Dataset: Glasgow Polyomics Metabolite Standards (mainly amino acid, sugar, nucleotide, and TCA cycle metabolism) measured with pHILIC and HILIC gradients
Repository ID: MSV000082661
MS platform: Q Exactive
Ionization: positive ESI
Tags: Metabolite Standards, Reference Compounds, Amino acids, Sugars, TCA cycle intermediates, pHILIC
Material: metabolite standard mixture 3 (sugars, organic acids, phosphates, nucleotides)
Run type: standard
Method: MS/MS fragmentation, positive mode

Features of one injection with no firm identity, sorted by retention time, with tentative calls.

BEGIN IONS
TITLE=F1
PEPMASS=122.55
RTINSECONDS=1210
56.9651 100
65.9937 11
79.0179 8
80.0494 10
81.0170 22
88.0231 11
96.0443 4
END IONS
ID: Unknown.

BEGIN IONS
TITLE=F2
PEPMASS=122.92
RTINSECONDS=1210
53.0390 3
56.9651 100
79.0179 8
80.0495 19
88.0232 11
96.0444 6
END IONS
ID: Unassigned.

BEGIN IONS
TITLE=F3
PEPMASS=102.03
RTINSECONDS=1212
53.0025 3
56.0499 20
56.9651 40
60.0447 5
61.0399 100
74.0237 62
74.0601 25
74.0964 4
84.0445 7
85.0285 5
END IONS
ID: By mass alone: 74.0237 C2H4NO2+.

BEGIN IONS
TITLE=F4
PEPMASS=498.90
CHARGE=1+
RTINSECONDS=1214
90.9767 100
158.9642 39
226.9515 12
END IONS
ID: Probably not a sample metabolite as such: salt cluster ion, C7H3O10F6Na6+.

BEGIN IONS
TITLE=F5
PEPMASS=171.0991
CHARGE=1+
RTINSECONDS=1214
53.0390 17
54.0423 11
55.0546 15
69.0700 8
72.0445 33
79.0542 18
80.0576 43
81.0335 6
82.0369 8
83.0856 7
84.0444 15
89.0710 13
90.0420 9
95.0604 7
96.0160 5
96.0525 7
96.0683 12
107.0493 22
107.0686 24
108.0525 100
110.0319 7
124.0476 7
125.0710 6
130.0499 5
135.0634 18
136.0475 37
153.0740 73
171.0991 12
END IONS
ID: By mass alone: 125.0710 C6H9N2O+, 95.0604 C5H7N2+.

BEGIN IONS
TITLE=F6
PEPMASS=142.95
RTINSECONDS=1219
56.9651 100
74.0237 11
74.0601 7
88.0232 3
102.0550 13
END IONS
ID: No confident match or formula.

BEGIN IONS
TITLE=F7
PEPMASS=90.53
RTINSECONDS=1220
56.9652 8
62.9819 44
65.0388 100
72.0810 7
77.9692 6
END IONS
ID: Unassigned.

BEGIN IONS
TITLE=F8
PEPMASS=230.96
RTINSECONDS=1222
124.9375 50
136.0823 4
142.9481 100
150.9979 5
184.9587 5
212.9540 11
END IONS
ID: Likely inorganic or metal-containing ion.
